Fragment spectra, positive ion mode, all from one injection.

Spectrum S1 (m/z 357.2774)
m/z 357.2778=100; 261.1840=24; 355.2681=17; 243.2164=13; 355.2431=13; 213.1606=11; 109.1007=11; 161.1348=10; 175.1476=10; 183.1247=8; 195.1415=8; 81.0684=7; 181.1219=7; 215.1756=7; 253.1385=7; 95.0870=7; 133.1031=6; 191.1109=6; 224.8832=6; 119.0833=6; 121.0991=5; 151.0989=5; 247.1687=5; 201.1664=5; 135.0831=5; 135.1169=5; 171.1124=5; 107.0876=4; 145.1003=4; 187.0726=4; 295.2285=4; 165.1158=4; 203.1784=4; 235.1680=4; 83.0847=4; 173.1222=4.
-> The ion is C24H37O2+. A better scan would help confirm this. RT 598 s.

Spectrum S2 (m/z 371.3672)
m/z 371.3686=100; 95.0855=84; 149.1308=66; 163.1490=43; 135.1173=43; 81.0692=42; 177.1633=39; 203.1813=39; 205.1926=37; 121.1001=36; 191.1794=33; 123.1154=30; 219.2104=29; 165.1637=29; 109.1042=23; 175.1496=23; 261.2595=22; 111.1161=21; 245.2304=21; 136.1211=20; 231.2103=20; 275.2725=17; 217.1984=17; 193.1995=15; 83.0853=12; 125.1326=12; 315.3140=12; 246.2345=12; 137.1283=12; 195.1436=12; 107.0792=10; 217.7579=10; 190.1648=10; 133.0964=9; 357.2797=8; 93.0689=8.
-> The ion is C27H47+. A better scan would help confirm this. RT 593 s.

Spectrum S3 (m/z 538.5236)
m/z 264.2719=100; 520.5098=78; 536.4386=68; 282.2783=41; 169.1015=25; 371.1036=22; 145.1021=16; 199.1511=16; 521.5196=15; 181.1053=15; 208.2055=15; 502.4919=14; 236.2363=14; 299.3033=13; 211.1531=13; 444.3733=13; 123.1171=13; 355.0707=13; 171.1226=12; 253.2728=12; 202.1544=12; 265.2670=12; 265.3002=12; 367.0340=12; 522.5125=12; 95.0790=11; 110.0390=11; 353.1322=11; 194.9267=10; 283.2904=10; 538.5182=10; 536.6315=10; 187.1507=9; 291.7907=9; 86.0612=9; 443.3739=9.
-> Small ions: 169.1015 C13H13+, 123.1171 C9H15+. No formula scored well. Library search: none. RT 595 s.

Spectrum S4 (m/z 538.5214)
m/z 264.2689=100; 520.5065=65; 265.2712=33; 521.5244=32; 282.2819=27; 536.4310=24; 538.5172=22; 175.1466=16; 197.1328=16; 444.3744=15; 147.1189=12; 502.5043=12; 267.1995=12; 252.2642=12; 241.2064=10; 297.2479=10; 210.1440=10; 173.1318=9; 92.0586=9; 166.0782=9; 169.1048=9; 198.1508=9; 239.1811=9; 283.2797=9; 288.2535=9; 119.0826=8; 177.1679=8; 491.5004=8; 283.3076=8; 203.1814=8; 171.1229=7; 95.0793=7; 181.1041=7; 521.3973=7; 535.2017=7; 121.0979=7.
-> The ion is C34H68NO3+. A better scan would help confirm this. RT 593 s.

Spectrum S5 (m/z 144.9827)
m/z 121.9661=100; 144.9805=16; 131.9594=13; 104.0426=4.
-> Likely inorganic or metal-containing ion. RT 590 s.

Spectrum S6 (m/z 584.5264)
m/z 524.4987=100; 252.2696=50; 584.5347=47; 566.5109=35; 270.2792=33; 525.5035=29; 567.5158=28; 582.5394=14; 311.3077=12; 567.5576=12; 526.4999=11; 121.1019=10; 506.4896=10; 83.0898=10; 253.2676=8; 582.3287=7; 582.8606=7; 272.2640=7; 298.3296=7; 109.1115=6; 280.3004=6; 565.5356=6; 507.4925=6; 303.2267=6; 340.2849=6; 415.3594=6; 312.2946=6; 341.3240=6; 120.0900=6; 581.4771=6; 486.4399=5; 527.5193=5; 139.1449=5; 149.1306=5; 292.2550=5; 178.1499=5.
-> Best ion formula, uncertain: C35H70NO5+. A better scan would help confirm this. RT 590 s.

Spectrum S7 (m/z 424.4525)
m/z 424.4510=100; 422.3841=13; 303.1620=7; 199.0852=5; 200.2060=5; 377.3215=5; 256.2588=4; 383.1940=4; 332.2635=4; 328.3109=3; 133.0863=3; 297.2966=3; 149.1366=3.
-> Best ion formula, uncertain: C28H58NO+. A better scan would help confirm this. RT 596 s.

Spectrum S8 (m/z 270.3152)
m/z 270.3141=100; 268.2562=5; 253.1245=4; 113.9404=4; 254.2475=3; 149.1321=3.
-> Best ion formula, uncertain: C18H40N+. RT 584 s.

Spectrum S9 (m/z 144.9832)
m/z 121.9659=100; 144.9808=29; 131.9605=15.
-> The ion is C5H2N2NaS+. A better scan would help confirm this. Some main peaks are unassigned, so the spectrum may be mixed. RT 601 s.

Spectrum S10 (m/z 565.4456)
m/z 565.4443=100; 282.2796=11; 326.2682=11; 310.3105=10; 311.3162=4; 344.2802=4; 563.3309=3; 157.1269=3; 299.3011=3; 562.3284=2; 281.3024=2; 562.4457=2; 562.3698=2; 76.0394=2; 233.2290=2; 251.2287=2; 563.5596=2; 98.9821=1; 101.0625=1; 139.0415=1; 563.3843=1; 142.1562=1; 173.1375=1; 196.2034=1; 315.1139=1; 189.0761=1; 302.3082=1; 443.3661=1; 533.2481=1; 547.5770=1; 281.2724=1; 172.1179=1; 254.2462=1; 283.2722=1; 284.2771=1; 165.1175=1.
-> Best ion formula, uncertain: C32H62NaO6+. Another ion of the same compound would help confirm this. RT 584 s.

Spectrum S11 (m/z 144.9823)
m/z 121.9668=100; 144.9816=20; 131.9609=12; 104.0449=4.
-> Likely inorganic or metal-containing ion. RT 589 s.

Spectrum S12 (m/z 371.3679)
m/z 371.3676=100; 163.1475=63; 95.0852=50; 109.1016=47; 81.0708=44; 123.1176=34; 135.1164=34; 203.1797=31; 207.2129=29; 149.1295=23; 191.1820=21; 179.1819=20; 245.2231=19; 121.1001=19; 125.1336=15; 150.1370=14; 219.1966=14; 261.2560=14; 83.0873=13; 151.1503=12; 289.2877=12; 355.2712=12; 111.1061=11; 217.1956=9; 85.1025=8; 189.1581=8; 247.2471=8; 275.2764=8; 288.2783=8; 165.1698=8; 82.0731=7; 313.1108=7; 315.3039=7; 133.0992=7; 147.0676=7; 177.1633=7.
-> Best ion formula, uncertain: C27H47+. RT 592 s.

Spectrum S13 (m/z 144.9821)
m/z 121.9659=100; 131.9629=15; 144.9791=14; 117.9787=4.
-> Likely inorganic or metal-containing ion. RT 600 s.

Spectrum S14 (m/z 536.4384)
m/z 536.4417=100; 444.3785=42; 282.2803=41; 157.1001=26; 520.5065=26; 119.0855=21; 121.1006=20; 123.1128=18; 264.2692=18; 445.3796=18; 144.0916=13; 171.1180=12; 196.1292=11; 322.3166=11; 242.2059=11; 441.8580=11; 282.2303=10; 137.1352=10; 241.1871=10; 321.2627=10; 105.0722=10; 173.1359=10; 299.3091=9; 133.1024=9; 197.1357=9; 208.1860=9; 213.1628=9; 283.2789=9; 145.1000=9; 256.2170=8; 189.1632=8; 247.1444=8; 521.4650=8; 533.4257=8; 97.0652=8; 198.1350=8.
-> Small ions: 119.0855 C9H11+, 97.0652 C6H9O+. No formula scored well. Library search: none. RT 590 s.

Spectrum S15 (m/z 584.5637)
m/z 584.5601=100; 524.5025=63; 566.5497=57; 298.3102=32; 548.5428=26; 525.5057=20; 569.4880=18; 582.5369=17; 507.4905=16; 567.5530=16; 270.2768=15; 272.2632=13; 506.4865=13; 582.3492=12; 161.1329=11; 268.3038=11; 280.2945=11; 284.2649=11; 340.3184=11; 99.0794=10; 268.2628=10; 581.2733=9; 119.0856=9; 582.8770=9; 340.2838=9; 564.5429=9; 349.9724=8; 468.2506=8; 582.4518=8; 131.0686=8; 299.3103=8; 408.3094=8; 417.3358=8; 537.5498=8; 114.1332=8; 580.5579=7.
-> The ion is C36H74NO4+. A better scan would help confirm this. RT 591 s.

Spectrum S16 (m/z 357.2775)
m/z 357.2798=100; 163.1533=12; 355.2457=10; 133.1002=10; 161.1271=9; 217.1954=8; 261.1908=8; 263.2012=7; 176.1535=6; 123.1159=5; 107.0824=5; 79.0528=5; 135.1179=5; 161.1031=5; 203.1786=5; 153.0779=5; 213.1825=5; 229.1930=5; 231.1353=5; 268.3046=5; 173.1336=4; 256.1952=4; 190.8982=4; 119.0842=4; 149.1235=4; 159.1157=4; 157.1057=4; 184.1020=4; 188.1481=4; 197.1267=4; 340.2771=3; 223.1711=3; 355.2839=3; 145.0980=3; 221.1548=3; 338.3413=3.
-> The ion is C24H37O2+. A better scan would help confirm this. RT 585 s.

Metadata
Organism: Homo sapiens
Acquired on: maXis
Study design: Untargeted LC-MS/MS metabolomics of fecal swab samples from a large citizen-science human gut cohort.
Material: feces
Clinical group: unhealthy (not otherwise specified)
Extract: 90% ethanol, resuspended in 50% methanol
Title: AmericanGut3K dataset
